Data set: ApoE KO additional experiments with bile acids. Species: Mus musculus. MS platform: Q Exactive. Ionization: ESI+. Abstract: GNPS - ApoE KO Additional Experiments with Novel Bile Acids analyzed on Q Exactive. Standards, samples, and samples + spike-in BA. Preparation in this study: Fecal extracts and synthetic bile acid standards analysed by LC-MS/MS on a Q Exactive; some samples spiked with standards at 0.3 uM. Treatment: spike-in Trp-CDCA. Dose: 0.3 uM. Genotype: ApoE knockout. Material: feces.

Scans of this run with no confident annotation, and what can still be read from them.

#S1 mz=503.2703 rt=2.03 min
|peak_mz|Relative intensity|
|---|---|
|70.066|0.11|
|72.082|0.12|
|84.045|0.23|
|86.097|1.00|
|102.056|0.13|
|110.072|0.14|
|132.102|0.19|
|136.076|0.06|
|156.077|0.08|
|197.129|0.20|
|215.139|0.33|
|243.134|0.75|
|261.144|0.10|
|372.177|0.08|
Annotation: Fragments: 243.134 C11H19N2O4+, 215.139 C10H19N2O3+, 86.097 C5H12N+. [M+H]+ of C22H38N4O9; a weak lead is CC(C)CC(N)C(=O)NC(CCC(=O)O)C(=O)NC(CCC(=O)O)C(=O)NC(CC(C)C)C(=O)O or something close to it.
Ranked candidates for C22H38N4O9 [M+H]+: CC(C)CC(N)C(=O)NC(CCC(=O)O)C(=O)NC(CCC(=O)O)C(=O)NC(CC(C)C)C(=O)O (34%); none of these (66%)

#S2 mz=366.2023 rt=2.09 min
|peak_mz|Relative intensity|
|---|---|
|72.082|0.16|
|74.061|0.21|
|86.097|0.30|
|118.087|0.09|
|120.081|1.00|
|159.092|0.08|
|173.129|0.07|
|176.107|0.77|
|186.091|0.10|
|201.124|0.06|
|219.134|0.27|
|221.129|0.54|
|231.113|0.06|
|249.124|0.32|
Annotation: Assigned ions: 176.107 C11H14NO+, 120.081 C8H10N+. [M+H]+ of C18H27N3O5; a weak lead is Phe-Thr-Val, CC(C)C(NC(=O)C(NC(=O)C(N)Cc1ccccc1)C(C)O)C(=O)O or something close to it.
Ranked candidates for C18H27N3O5 [M+H]+: Phe-Thr-Val, CC(C)C(NC(=O)C(NC(=O)C(N)Cc1ccccc1)C(C)O)C(=O)O (68%); none of these (32%)

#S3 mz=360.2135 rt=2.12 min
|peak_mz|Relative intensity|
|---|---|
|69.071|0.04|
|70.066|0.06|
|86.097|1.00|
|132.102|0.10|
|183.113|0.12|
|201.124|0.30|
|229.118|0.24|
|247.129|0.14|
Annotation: Peaks explained: 201.124 C9H17N2O3+, 86.097 C5H12N+. [M+H]+ of C16H29N3O6; a weak lead is Leu-Asp-Ile, CCC(C)C(NC(=O)C(CC(=O)O)NC(=O)C(N)CC(C)C)C(=O)O or something close to it.
Ranked candidates for C16H29N3O6 [M+H]+: Ile-Asp-Ile, CCC(C)C(N)C(=O)NC(CC(=O)O)C(=O)NC(C(=O)O)C(C)CC (13%); Leu-Asp-Ile, CCC(C)C(NC(=O)C(CC(=O)O)NC(=O)C(N)CC(C)C)C(=O)O (8%); Ile-Asp-Leu, CCC(C)C(N)C(=O)NC(CC(=O)O)C(=O)NC(CC(C)C)C(=O)O (6%); Leu-Asp-Leu, CC(C)CC(N)C(=O)NC(CC(=O)O)C(=O)NC(CC(C)C)C(=O)O (6%); none of these (67%)

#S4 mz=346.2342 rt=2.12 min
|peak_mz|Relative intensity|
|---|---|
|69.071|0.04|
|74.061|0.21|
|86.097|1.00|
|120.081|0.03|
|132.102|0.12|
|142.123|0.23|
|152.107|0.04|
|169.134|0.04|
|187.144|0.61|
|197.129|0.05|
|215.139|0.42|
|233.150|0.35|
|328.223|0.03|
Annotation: Peaks explained: 233.150 C10H21N2O4+, 215.139 C10H19N2O3+, 187.144 C9H19N2O2+, 142.123 C8H16NO+, 86.097 C5H12N+, 74.061 C3H8NO+. [M+H]+ of C16H31N3O5; a weak lead is Thr-Leu-Ile, CCC(C)C(NC(=O)C(CC(C)C)NC(=O)C(N)C(C)O)C(=O)O or something close to it.
Ranked candidates for C16H31N3O5 [M+H]+: Thr-Ile-Ile, CCC(C)C(NC(=O)C(NC(=O)C(N)C(C)O)C(C)CC)C(=O)O (13%); Thr-Ile-Leu, CCC(C)C(NC(=O)C(N)C(C)O)C(=O)NC(CC(C)C)C(=O)O (7%); Thr-Leu-Ile, CCC(C)C(NC(=O)C(CC(C)C)NC(=O)C(N)C(C)O)C(=O)O (5%); none of these (75%)

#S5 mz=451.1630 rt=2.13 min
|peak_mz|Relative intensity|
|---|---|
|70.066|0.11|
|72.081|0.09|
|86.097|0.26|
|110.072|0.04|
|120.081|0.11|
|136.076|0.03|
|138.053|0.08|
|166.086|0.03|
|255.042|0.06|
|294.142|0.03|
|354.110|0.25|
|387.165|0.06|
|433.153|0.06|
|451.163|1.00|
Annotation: Candidate ion formulas, none certain: C18H28N4NaO6S+ (score 0.15, explains 100%). Neutral losses: H2O to 433.153. By mass alone: 136.076 C8H10NO+, 120.081 C8H10N+, 86.097 C5H12N+, 72.081 C4H10N+, 70.066 C4H8N+.

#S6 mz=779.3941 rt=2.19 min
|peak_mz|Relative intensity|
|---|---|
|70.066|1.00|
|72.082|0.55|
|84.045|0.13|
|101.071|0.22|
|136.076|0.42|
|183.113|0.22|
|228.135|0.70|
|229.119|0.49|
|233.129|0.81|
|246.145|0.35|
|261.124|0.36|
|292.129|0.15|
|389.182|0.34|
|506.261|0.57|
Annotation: By mass alone: 136.076 C8H10NO+, 101.071 C4H9N2O+, 84.045 C4H6NO+, 72.082 C4H10N+, 70.066 C4H8N+.

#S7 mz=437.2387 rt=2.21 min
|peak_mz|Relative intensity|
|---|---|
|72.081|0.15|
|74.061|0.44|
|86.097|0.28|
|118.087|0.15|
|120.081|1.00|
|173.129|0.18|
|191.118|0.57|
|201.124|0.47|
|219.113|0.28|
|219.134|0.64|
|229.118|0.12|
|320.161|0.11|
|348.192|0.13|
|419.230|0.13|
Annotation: Candidate ion formulas, none certain: C21H33N4O6+ (score 0.15, explains 97%). Neutral losses: H2O to 419.230. By mass alone: 173.129 C8H17N2O2+, 120.081 C8H10N+, 118.087 C5H12NO2+, 86.097 C5H12N+, 74.061 C3H8NO+.

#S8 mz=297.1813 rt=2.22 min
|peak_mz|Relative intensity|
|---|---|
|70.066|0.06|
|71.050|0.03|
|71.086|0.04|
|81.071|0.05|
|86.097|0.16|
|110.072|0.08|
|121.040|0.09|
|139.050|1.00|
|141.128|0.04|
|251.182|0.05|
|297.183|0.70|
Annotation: Ion formula probably C15H25N2O4+. This spectrum alone may not be enough to confirm it.

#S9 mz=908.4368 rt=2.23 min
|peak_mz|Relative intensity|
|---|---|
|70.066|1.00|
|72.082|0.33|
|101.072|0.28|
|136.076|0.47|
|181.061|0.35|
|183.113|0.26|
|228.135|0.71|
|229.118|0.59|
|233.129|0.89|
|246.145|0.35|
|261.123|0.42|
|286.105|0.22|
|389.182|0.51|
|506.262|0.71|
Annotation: Fragment formulas: 233.129 C13H17N2O2+, 228.135 C10H18N3O3+, 70.066 C4H8N+. Ion formula probably C40H62N9O15+.

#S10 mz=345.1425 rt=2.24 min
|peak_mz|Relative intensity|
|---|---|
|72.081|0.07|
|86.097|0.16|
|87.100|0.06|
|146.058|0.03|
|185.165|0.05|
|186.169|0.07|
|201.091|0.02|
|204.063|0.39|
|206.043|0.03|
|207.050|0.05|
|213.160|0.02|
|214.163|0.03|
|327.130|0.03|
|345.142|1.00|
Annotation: Candidate ion formulas, none certain: C16H22N2NaO5+ (score 0.36, explains 67%). By mass alone: 86.097 C5H12N+, 72.081 C4H10N+.

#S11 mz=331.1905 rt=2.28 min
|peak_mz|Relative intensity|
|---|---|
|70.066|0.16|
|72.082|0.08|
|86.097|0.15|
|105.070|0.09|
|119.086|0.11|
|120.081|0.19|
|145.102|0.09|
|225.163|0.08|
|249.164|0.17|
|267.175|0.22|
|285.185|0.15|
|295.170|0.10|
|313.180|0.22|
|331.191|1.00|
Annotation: Neutral losses: H2O to 313.180, 2 H2O to 295.170, CH2O2 to 285.185, CH2O2 + H2O to 267.175. By mass alone: 145.102 C11H13+, 120.081 C8H10N+, 119.086 C9H11+, 105.070 C8H9+, 86.097 C5H12N+.

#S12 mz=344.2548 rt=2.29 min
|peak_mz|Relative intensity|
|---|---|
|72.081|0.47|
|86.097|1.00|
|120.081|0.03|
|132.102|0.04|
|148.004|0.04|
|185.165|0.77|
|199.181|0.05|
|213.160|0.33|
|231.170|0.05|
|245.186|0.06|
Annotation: [M+H]+ of C17H33N3O4; a weak lead is Val-Leu-Ile, CCC(C)C(NC(=O)C(CC(C)C)NC(=O)C(N)C(C)C)C(=O)O or something close to it.
Ranked candidates for C17H33N3O4 [M+H]+: Val-Ile-Ile, CCC(C)C(NC(=O)C(NC(=O)C(N)C(C)C)C(C)CC)C(=O)O (6%); Val-Ile-Leu, CCC(C)C(NC(=O)C(N)C(C)C)C(=O)NC(CC(C)C)C(=O)O (4%); Val-Leu-Ile, CCC(C)C(NC(=O)C(CC(C)C)NC(=O)C(N)C(C)C)C(=O)O (3%); none of these (87%)

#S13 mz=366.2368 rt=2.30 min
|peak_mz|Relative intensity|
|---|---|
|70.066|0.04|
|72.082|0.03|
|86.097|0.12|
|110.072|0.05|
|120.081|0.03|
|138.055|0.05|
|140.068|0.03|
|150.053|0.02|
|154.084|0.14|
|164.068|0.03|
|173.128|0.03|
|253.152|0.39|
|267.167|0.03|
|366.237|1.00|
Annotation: Fragments: 253.152 C11H22N2NaO3+, 154.084 C6H13NNaO2+, 86.097 C5H12N+. C17H33N3NaO4+; most likely C17H33N3O4 as [M+Na]+. No structure assigned.

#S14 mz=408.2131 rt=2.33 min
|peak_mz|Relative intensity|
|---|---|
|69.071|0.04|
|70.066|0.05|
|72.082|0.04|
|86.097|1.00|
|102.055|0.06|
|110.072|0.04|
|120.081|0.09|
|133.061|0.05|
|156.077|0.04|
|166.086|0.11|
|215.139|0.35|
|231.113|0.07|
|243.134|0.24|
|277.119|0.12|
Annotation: Assigned ions: 277.119 C14H17N2O4+, 243.134 C11H19N2O4+, 215.139 C10H19N2O3+, 86.097 C5H12N+. [M+H]+ of C20H29N3O6; a weak lead is Ile-Glu-Phe, CCC(C)C(N)C(=O)NC(CCC(=O)O)C(=O)NC(Cc1ccccc1)C(=O)O or something close to it.
Ranked candidates for C20H29N3O6 [M+H]+: Ile-Glu-Phe, CCC(C)C(N)C(=O)NC(CCC(=O)O)C(=O)NC(Cc1ccccc1)C(=O)O (34%); Leu-Glu-Phe, CC(C)CC(N)C(=O)NC(CCC(=O)O)C(=O)NC(Cc1ccccc1)C(=O)O (9%); Glu-Ile-Phe, CCC(C)C(NC(=O)C(N)CCC(=O)O)C(=O)NC(Cc1ccccc1)C(=O)O (4%); none of these (53%)

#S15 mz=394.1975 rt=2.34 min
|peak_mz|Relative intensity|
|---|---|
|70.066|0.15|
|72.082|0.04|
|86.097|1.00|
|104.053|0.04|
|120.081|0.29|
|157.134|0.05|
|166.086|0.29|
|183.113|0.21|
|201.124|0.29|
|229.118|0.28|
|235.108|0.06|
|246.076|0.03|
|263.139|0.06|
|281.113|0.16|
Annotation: C19H28N3O6+; most likely C19H27N3O6 as [M+H]+. No structure assigned.
Ranked candidates for C19H27N3O6 [M+H]+: Ile-Asp-Phe, CCC(C)C(N)C(=O)NC(CC(=O)O)C(=O)NC(Cc1ccccc1)C(=O)O (30%); Leu-Asp-Phe, CC(C)CC(N)C(=O)NC(CC(=O)O)C(=O)NC(Cc1ccccc1)C(=O)O (12%); none of these (58%)

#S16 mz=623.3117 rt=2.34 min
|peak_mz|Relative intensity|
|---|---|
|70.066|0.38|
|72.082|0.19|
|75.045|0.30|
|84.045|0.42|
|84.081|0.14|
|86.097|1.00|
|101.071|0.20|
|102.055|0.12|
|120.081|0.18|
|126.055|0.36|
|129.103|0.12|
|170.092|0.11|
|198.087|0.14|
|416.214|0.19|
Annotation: By mass alone: 126.055 C6H8NO2+, 86.097 C5H12N+, 84.045 C4H6NO+, 75.045 C3H7O2+, 70.066 C4H8N+.

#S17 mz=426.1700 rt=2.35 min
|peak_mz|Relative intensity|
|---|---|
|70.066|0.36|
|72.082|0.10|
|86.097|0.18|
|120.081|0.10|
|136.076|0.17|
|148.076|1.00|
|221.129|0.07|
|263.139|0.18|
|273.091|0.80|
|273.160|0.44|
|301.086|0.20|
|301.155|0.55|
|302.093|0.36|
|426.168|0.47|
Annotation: Candidate ion formulas, none certain: C19H28N3O6S+ (score 0.53, explains 97%). If right, neutral C19H27N3O6S, [M+H]+. Under C19H28N3O6S+: assigned ions: 273.091 C11H17N2O4S+, 148.076 C9H10NO+.

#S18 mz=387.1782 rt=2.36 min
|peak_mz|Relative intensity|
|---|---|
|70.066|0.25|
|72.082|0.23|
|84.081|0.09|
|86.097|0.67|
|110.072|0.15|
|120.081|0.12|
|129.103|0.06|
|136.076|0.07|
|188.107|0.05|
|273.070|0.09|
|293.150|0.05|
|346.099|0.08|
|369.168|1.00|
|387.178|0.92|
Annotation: Candidate ion formulas, none certain: C18H23N6O4+ (score 0.44, explains 62%). Neutral losses: H2O to 369.168. By mass alone: 136.076 C8H10NO+, 120.081 C8H10N+, 110.072 C5H8N3+, 86.097 C5H12N+, 84.081 C5H10N+.

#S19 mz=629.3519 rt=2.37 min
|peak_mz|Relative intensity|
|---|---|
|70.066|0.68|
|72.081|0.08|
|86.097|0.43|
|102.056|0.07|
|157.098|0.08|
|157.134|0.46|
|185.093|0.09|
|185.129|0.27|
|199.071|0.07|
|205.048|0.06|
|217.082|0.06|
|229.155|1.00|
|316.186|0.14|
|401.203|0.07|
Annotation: By mass alone: 157.134 C8H17N2O+, 157.098 C7H13N2O2+, 86.097 C5H12N+, 72.081 C4H10N+, 70.066 C4H8N+.

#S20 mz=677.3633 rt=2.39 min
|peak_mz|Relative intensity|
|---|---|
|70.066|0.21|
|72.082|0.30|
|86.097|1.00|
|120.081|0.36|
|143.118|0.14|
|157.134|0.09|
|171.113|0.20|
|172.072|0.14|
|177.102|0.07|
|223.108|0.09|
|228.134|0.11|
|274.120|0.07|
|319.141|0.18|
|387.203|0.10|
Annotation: By mass alone: 171.113 C8H15N2O2+, 120.081 C8H10N+, 86.097 C5H12N+, 72.082 C4H10N+, 70.066 C4H8N+.

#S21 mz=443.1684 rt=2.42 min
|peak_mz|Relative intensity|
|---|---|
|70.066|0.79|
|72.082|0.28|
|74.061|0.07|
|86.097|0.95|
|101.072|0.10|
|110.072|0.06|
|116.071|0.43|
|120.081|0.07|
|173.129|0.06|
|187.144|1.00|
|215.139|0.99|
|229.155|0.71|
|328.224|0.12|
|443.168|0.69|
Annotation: By mass alone: 116.071 C5H10NO2+, 101.072 C4H9N2O+, 86.097 C5H12N+, 72.082 C4H10N+, 70.066 C4H8N+.

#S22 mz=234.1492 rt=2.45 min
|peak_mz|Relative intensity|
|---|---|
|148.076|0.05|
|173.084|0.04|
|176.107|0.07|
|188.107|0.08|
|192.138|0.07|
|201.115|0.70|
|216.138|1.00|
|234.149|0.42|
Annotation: The ion is C14H20NO2+. Likely class: Indoles and derivatives. This scan alone may not settle the call.

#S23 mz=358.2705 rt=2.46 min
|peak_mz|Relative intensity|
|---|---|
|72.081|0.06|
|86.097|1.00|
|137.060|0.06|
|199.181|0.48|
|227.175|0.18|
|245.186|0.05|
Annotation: Main product ions: 227.175 C12H23N2O2+, 199.181 C11H23N2O+, 86.097 C5H12N+, 72.081 C4H10N+. C18H36N3O4+; most likely C18H35N3O4 as [M+H]+. No structure assigned.
Ranked candidates for C18H35N3O4 [M+H]+: Leu-leu-leu, CC(C)CC(N)C(=O)NC(CC(C)C)C(=O)NC(CC(C)C)C(=O)O (15%); Ile-Ile-Ile, CCC(C)C(N)C(=O)NC(C(=O)NC(C(=O)O)C(C)CC)C(C)CC (4%); none of these (81%)

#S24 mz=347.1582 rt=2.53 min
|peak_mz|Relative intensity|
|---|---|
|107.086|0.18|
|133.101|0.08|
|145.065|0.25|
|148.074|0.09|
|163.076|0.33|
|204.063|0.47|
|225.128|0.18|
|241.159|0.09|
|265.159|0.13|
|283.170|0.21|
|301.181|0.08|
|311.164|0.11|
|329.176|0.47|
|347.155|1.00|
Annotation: By mass alone: 133.101 C10H13+, 107.086 C8H11+.

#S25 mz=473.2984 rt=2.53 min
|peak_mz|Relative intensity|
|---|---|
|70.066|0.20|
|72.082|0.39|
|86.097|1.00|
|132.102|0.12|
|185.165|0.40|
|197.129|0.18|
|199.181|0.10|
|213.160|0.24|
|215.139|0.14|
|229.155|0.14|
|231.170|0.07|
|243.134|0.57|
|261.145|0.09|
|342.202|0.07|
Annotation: Main product ions: 243.134 C11H19N2O4+, 185.165 C10H21N2O+, 86.097 C5H12N+. C22H41N4O7+; most likely C22H40N4O7 as [M+H]+. No structure assigned.

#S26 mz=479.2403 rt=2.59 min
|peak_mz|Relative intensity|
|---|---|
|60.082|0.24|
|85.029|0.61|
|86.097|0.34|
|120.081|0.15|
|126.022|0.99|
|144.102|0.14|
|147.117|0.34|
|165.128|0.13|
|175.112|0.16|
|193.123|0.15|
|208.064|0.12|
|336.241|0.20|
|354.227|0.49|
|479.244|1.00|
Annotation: By mass alone: 147.117 C11H15+, 144.102 C7H14NO2+, 120.081 C8H10N+, 86.097 C5H12N+, 85.029 C4H5O2+.

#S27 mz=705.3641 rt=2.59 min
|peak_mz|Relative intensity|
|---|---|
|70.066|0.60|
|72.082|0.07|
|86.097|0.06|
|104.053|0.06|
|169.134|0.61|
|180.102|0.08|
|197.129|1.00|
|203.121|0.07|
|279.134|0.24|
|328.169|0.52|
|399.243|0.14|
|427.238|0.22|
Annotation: Fragments: 279.134 C14H19N2O4+, 197.129 C10H17N2O2+, 169.134 C9H17N2O+, 70.066 C4H8N+. C34H53N6O8S+; most likely C34H52N6O8S as [M+H]+. No structure assigned. Likely class: Polypeptides.
Ranked candidates for C34H52N6O8S [M+H]+: CSCCC(NC(=O)C(NC(=O)C1CCCN1)C(C)C)C(=O)NC(C(=O)N1CCCC1C(=O)NC(Cc1ccc(O)cc1)C(=O)O)C(C)C (in silico) (11%); none of these (89%)

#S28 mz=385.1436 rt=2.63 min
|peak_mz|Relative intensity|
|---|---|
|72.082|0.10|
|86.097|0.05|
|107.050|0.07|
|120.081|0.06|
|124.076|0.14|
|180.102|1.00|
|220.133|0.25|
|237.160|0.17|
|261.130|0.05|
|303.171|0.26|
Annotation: Candidate ion formulas, none certain: C17H25N2O6S+ (score 0.58, explains 100%). If right, neutral C17H24N2O6S, [M+H]+. Under C17H25N2O6S+: peaks explained: 303.171 C17H23N2O3+, 220.133 C13H18NO2+, 180.102 C10H14NO2+.

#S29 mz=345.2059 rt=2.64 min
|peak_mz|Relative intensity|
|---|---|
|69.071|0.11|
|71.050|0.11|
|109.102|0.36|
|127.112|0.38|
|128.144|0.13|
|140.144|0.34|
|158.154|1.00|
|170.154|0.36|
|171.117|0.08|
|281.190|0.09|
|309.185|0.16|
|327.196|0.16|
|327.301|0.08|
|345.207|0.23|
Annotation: Peaks explained: 327.196 C21H27O3+, 309.185 C21H25O2+, 127.112 C8H15O+, 109.102 C8H13+, 71.050 C4H7O+, 69.071 C5H9+. Ion formula probably C21H29O4+.
